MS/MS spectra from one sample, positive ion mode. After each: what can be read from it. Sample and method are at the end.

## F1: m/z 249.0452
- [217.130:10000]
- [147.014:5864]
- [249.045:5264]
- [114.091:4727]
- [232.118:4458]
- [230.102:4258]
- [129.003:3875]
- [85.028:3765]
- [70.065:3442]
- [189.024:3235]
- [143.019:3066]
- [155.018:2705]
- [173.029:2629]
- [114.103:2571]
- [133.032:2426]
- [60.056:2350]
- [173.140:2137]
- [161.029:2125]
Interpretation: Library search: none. No formula scored well. Precursor loses C2H4O2 to 189.024. Observed at 0.3 min.

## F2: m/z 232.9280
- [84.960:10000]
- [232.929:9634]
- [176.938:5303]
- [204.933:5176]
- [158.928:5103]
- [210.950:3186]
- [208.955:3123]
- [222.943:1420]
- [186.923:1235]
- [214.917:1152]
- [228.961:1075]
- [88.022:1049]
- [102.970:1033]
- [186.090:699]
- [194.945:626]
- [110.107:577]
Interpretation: Reads as inorganic or metal-containing ion. (p = 0.80). Observed at 0.2 min.

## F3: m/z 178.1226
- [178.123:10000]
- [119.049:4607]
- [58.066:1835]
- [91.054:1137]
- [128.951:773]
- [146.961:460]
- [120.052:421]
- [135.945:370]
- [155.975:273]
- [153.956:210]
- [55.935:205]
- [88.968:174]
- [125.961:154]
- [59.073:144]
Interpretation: Tentatively trimethyl(phenacyl)azanium, C[N+](C)(C)CC(=O)c1ccccc1 or a related isomer (C11H16NO, [M]+). (p = 0.51). Observed at 0.1 min.
Assigned peaks: m/z 58.066 C3H8N+ loss of C8H8O | m/z 91.054 C7H7+ loss of C4H9NO | m/z 119.049 C8H7O+ loss of C3H9N | m/z 178.123 C11H16NO+ precursor
Possible structures for C11H16NO [M]+ (probability): trimethyl(phenacyl)azanium, C[N+](C)(C)CC(=O)c1ccccc1 (44%) | something else (56%)

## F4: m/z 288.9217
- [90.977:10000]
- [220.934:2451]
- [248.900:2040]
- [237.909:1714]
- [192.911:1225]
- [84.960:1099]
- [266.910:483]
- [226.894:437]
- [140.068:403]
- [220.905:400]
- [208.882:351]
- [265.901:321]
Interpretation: Reads as inorganic or metal-containing ion. (p = 0.80). Observed at 0.1 min.

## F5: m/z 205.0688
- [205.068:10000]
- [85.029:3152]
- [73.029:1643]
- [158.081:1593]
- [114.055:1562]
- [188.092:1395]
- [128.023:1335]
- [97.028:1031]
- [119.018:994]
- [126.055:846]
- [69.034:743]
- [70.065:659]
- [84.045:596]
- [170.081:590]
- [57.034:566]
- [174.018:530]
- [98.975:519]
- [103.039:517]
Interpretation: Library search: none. No formula scored well. Fragments with one fitting formula: 114.055 C5H8NO2+, 103.039 C4H7O3+, 85.029 C4H5O2+, 84.045 C4H6NO+, 70.065 C4H8N+, 69.034 C4H5O+. Commonly read as 84.045 (glutamate or glutamine fragment), 70.065 (proline immonium), though other structures fit. Observed at 0.3 min.

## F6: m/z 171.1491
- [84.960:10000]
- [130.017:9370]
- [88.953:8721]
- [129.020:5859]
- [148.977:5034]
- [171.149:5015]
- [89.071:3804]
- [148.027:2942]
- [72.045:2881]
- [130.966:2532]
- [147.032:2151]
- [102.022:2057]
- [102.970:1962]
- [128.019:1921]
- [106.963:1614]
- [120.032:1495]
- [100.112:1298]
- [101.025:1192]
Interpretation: Ion formula C9H19N2O+; adduct and structure open. This scan alone may not settle the call. Some main peaks are unassigned, so the spectrum may be mixed. Observed at 0.2 min.

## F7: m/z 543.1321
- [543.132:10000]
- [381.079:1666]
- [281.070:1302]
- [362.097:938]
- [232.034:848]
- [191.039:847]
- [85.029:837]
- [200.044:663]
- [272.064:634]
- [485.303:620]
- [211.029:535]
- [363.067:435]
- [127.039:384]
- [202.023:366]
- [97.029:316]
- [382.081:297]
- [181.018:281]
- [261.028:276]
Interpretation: Likely formula C21H28O15 ([M+Na]+, ion C21H28NaO15+). This scan alone may not settle the call. (p = 0.87). Observed at 0.3 min.
Assigned peaks: m/z 85.029 C4H5O2+ | m/z 97.029 C5H5O2+ | m/z 127.039 C6H7O3+ | m/z 200.044 C10H9NaO3+• | m/z 202.023 C9H7NaO4+• | m/z 232.034 C10H9NaO5+• | m/z 272.064 C13H13NaO5+• | m/z 362.097 C16H19NaO8+• | m/z 363.067 C15H16NaO9+ loss of C6H12O6 | m/z 381.079 C15H18NaO10+ loss of C6H10O5 | m/z 543.132 C21H28NaO15+ precursor

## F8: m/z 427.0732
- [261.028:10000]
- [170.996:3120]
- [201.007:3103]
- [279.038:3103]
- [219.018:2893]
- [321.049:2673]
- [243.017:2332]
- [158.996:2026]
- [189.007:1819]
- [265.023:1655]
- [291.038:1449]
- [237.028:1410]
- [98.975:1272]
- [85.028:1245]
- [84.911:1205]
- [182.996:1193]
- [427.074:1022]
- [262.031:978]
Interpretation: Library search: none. Tentative formulas, best first: C16H19N4O6S2+ (score 0.12, explains 96%). Precursor loses C6H10O5 to 265.023. Fragments with one fitting formula: 85.028 C4H5O2+. Observed at 0.3 min.

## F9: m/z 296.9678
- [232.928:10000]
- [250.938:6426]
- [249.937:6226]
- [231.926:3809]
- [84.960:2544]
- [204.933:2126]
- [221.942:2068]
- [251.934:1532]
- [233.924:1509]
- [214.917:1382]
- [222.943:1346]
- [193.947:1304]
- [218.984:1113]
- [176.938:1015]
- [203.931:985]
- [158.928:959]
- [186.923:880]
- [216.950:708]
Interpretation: Reads as inorganic or metal-containing ion. (p = 0.80). Observed at 0.2 min.

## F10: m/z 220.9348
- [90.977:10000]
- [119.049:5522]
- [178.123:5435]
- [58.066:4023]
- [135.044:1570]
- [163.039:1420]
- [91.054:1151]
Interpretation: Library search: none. No formula scored well. Observed at 0.2 min.

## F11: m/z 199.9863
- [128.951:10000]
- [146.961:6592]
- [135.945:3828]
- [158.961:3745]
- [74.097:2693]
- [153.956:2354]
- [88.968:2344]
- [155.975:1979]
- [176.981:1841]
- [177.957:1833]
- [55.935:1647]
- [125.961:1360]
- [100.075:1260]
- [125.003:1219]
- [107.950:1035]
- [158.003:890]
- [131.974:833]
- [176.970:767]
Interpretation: Reads as inorganic or metal-containing ion. (p = 0.80). Observed at 0.1 min.

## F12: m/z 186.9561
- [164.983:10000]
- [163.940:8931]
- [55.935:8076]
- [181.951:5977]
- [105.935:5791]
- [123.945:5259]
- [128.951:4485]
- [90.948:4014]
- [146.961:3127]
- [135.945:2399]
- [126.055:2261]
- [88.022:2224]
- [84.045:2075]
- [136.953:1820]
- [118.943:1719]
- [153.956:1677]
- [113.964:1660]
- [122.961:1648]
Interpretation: Reads as inorganic or metal-containing ion. (p = 0.80). Observed at 0.1 min.

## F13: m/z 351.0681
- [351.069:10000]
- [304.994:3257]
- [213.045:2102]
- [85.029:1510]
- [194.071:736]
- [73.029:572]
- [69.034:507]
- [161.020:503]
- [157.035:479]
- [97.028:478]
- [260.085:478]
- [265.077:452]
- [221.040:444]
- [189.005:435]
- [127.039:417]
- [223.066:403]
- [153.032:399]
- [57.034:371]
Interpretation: Tentative composition C11H20KO10+. Another ion of the same compound would help confirm this. Observed at 0.3 min.

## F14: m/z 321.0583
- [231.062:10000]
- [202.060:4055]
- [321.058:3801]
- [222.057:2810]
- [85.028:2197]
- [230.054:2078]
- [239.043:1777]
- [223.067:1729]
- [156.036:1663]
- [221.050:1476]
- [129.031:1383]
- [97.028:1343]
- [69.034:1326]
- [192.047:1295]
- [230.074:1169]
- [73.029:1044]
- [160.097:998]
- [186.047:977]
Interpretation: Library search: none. No formula scored well. Fragments with one fitting formula: 85.028 C4H5O2+, 73.029 C3H5O2+, 69.034 C4H5O+. Observed at 0.3 min.

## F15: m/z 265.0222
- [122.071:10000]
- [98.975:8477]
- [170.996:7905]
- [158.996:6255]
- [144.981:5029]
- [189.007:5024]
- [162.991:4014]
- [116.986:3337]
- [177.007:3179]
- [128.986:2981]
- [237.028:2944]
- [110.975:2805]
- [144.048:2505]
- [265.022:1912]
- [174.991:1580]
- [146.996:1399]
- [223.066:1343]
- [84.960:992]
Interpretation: Reads as calcium adduct ion (CaC7H13O8+). This scan alone may not settle the call. (p = 0.93). Observed at 0.3 min.

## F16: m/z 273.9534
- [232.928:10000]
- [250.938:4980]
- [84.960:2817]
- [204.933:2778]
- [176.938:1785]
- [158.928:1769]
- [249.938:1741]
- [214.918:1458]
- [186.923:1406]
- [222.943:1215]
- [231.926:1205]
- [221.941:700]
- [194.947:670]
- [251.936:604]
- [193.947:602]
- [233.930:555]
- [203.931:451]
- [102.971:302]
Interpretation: Reads as inorganic or metal-containing ion. (p = 0.80). Observed at 0.2 min.

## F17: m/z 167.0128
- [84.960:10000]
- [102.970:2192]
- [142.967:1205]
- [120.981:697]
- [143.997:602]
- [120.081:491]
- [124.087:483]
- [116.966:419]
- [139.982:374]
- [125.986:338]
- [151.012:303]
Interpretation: Reads as calcium adduct ion (CaC5H7N2O2+). (p = 0.86). Observed at 0.1 min.

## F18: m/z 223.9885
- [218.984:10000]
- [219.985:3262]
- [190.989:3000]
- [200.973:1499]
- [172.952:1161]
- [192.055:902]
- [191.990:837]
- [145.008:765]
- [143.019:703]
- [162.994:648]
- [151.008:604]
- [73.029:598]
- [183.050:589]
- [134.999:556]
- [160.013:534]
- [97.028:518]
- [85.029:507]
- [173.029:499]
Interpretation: Reads as metal adduct ion. (p = 0.58). Observed at 0.2 min.

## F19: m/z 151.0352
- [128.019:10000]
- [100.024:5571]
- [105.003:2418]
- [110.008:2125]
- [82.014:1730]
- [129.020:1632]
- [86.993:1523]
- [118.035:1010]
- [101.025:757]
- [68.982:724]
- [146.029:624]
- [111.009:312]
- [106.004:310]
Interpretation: Reads as magnesium adduct ion (MgC5H7N2O2+). (p = 0.79). Observed at 0.2 min.

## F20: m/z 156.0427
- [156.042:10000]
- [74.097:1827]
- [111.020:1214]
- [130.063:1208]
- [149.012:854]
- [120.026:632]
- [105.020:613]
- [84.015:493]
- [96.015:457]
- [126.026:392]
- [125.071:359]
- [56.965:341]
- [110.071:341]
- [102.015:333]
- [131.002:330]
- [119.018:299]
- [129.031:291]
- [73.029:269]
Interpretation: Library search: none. No formula scored well. Precursor loses CH3NO to 111.020. Observed at 0.3 min.

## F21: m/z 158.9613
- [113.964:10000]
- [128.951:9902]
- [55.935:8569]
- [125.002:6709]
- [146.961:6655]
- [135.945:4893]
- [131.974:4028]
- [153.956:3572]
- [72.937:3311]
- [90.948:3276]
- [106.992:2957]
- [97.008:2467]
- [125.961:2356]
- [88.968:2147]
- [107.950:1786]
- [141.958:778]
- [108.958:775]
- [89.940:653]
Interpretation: Reads as inorganic or metal-containing ion. (p = 0.80). Observed at 0.1 min.

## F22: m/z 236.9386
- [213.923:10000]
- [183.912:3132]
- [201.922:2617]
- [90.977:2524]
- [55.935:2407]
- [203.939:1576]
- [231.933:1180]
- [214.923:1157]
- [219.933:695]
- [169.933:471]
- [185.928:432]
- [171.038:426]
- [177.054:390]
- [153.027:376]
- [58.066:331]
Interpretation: Reads as inorganic or metal-containing ion. (p = 0.80). Observed at 0.1 min.

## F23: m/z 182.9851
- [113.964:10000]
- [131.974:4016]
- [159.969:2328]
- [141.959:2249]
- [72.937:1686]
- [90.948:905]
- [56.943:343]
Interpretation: Reads as inorganic or metal-containing ion. (p = 0.80). Observed at 0.1 min.

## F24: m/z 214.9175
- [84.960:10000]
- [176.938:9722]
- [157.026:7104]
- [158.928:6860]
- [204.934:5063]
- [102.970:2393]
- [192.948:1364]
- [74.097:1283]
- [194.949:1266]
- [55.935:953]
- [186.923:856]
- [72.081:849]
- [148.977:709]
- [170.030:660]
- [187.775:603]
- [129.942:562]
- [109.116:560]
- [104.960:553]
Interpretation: Reads as inorganic or metal-containing ion. (p = 0.80). Observed at 0.1 min.

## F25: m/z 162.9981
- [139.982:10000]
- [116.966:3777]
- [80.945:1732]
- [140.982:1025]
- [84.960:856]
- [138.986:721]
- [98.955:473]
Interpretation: Reads as inorganic or metal-containing ion. (p = 0.80). Observed at 0.1 min.

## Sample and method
Species: Mus musculus
Acquired on: Q Exactive
Study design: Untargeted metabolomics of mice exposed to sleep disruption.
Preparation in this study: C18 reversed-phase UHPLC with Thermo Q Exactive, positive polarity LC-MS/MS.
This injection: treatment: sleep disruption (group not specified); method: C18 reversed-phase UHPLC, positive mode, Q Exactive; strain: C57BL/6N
Title: ONR MouseStudy
